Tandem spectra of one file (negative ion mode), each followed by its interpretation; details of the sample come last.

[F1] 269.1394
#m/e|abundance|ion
59.0136|999|C2H3O2-
140.0021|683|
Interpretation: Composition C14H21O5-; not identified further. A better scan would help confirm this. The spectrum may be mixed. It comes off at 632 s. Energy setting: 30.

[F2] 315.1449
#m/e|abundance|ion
59.0138|999|C2H3O2-
83.9687|132|
139.8746|111|
177.0948|154|
212.8947|124|
255.2326|134|
282.8522|138|
315.1437|190|C15H23O7- (precursor)
Interpretation: Composition C15H23O7-; not identified further. A better scan would help confirm this. It comes off at 630 s. Energy setting: 30.

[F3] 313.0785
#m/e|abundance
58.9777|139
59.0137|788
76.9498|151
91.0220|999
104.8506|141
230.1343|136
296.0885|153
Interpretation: Candidate ion formulas, none certain: C11H21O6S2- (50% of fragment height). The spectrum may be mixed. It comes off at 630 s. Energy setting: 30.

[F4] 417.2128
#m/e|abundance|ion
59.0139|999|C2H3O2-
164.1614|138|
201.8793|119|
320.7085|109|
Interpretation: Tentative composition C20H33O9-. The spectrum may be mixed. It comes off at 630 s. Energy setting: 30.

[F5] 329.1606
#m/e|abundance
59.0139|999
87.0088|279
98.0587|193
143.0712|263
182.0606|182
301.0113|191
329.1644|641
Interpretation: Candidate ion formulas, none certain: C16H25O7- (61% of fragment height). Assuming C16H25O7-: peaks explained: 143.0712 C7H11O3-, 87.0088 C3H3O3-, 59.0139 C2H3O2-. The spectrum may be mixed. It comes off at 630 s. Energy setting: 30.

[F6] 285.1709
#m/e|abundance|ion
59.0139|999|C2H3O2-
87.0086|504|C3H3O3- (C12H22O2 lost)
267.1977|468|
272.1920|313|
285.1708|697|C15H25O5- (precursor)
Interpretation: Tentative composition C15H25O5-. The spectrum may be mixed. It comes off at 629 s. Energy setting: 30.

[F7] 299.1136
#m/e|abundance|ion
59.0139|999|C2H3O2-
73.0297|334|C3H5O2-
175.0587|353|
266.7754|329|
299.1129|438|C14H19O7- (precursor)
Interpretation: Tentative composition C14H19O7-. The spectrum may be mixed. It comes off at 630 s. Energy setting: 30.

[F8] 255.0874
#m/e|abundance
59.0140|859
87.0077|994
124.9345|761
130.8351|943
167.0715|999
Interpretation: Composition C12H15O6-; not identified further. The spectrum may be mixed. It comes off at 632 s. Energy setting: 30.

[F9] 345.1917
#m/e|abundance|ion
59.0138|999|C2H3O2-
87.0085|198|C3H3O3-
99.9209|160|
Interpretation: Tentative composition C17H29O7-. The spectrum may be mixed. It comes off at 630 s. Energy setting: 30.

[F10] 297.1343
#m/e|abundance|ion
55.9081|901|
59.0140|999|C2H3O2-
Interpretation: Tentative composition C15H21O6-. A better scan would help confirm this. The spectrum may be mixed. It comes off at 632 s. Energy setting: 30.

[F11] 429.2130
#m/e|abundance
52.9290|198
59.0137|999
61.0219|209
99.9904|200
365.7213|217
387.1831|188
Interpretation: Tentative composition C21H33O9-. A better scan would help confirm this. Much of the strong signal is not assigned to this ion. The spectrum may be mixed. It comes off at 629 s. Energy setting: 30.

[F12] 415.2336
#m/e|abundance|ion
59.0138|999|C2H3O2-
87.0086|210|C3H3O3-
233.9659|120|
267.8099|131|
Interpretation: Tentative composition C21H35O8-. The spectrum may be mixed. It comes off at 630 s. Energy setting: 30.

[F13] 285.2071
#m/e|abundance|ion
54.9537|184|
59.0138|999|C2H3O2-
87.0089|225|C3H3O3- (C13H26O lost)
148.8347|194|
279.1457|193|
285.2075|883|C16H29O4- (precursor)
Interpretation: Ion C16H29O4-, likely [M-H]- of C16H30O4; structure open. The spectrum may be mixed. It comes off at 632 s. Energy setting: 30.

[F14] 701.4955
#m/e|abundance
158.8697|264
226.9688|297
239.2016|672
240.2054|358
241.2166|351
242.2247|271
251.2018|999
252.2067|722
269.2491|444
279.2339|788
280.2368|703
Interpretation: Tentative composition C38H71NO8P-. The spectrum may be mixed. It comes off at 632 s. Energy setting: 30.

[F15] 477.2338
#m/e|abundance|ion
59.0139|999|C2H3O2-
59.8873|201|
99.0456|229|C5H7O2-
113.0608|233|C6H9O2-
222.1058|260|C16H14O-•
223.2103|246|
Interpretation: Tentative composition C22H37O11-. The spectrum may be mixed. It comes off at 632 s. Energy setting: 30.

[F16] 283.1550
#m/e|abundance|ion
76.0928|614|
83.0500|791|C5H7O-
87.0078|760|C3H3O3- (C12H20O2 lost)
283.1573|999|C15H23O5- (precursor)
Interpretation: Tentative composition C15H23O5-. The spectrum may be mixed. It comes off at 632 s. Energy setting: 30.

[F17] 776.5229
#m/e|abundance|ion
157.0824|170|
257.2272|291|C19H29-
293.2523|235|
301.2172|999|C20H29O2-
303.2339|369|C20H31O2-
446.3321|199|
492.3024|185|C28H45O5P-•
776.5271|465|C44H75NO8P- (precursor)
Interpretation: Tentative composition C44H75NO8P-. It comes off at 629 s. Energy setting: 30.

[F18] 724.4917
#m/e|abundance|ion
255.2343|396|
269.2496|349|C17H33O2-
275.2036|462|
289.2171|999|C19H29O2-
300.3048|150|
560.2876|151|
Interpretation: Ion C40H71NO8P-, likely [M-H]- of C40H72NO8P; structure open. It comes off at 632 s. Energy setting: 30.

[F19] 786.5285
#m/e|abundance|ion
205.8541|26|
254.0446|25|
267.1957|41|C16H27O3-
267.2329|999|C17H31O2-
279.2325|69|C18H31O2-
281.2491|534|C18H33O2-
406.6526|25|
445.4448|22|
786.5275|219|C42H77NO10P- (precursor)
Interpretation: Tentative composition C42H77NO10P-. It comes off at 630 s. Energy setting: 30.

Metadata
Organism: Caenorhabditis elegans
Mass spectrometer: Thermo Orbitrap ID-X Tribrid
Preparation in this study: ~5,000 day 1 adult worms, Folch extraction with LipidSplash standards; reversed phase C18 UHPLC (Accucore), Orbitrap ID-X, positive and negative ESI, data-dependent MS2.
Medium: NGM plates with OP50, 51 mM NaCl
Time: day 1 adult
Method: negative mode lipidomics, C18
Material: whole worms (day 1 adults)
Genotype: wild type
Study: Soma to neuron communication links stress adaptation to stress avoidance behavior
